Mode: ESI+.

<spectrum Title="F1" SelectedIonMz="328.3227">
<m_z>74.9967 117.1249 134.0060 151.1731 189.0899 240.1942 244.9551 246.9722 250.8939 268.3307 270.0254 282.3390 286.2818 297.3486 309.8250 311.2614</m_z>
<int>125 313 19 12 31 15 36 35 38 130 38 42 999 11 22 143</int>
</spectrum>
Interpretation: Best ion formula, uncertain: C20H42NO2+. Much of the strong signal is not assigned to this ion. tR 597 s.

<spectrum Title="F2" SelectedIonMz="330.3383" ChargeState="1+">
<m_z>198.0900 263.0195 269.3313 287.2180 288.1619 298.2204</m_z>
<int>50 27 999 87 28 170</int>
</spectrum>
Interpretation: Best ion formula, uncertain: C20H44NO2+. tR 606 s.

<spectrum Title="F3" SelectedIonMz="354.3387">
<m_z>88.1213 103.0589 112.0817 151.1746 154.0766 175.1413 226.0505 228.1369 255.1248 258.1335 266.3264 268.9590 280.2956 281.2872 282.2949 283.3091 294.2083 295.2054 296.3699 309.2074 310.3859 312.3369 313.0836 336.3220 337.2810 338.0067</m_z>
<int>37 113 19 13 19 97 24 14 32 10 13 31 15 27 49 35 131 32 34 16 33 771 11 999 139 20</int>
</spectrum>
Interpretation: Best ion formula, uncertain: C22H44NO2+. A better scan would help confirm this. Much of the strong signal is not assigned to this ion. tR 609 s.

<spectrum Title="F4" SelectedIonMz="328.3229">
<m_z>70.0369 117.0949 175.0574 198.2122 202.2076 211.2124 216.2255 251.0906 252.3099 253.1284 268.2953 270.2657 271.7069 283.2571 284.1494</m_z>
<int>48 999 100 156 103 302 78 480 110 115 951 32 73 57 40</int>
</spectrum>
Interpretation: Best ion formula, uncertain: C20H42NO2+. Much of the strong signal is not assigned to this ion. tR 610 s.

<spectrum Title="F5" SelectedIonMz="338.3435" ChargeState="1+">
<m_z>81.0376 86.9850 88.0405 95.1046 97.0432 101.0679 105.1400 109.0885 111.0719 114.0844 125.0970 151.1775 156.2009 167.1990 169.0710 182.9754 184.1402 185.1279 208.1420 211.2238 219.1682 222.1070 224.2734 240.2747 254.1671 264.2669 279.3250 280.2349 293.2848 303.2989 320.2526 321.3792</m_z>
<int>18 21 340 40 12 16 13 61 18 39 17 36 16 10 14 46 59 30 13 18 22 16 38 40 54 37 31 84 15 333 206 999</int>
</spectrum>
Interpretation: The ion is C22H44NO+. A better scan would help confirm this. Much of the strong signal is not assigned to this ion. tR 611 s.

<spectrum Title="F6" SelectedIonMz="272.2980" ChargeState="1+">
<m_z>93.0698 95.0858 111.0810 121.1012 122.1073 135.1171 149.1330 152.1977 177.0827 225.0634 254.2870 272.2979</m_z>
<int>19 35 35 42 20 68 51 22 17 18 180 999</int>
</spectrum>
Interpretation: Mass differences fit H2O to 254.2870. Formula: undetermined. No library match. tR 607 s.

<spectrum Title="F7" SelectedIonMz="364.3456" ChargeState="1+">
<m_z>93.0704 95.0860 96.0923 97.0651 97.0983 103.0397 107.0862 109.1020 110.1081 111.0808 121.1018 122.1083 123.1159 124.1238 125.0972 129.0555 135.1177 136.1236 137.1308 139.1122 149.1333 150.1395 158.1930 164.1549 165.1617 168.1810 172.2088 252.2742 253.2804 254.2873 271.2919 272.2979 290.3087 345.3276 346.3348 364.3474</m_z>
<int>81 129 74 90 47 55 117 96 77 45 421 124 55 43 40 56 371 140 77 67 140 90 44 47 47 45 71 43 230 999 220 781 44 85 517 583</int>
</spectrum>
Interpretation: Mass differences fit H2O to 346.3348. Low-mass fragments fit 149.1333 C11H17+, 139.1122 C9H15O+, 135.1177 C10H15+, 129.0555 C6H9O3+, 121.1018 C9H13+, 109.1020 C8H13+, 107.0862 C8H11+, 103.0397 C4H7O3+, 97.0651 C6H9O+, 95.0860 C7H11+, 93.0704 C7H9+. Formula: undetermined. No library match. tR 600 s.

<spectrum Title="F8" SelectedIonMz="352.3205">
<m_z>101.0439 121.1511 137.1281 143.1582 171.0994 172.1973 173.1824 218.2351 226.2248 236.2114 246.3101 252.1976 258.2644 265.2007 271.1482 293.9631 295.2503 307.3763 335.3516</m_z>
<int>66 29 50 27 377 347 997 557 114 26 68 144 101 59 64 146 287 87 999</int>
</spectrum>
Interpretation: The ion is C20H43NNaO2+. This ion alone may not settle the call. Much of the strong signal is not assigned to this ion. tR 606 s.

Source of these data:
Source: Homo sapiens
MS platform: LTQ Orbitrap Velos
Sample metadata: strain: HEK293T; time: 48 h; material: cells; treatment: viral protein NSP6 plasmid
Title: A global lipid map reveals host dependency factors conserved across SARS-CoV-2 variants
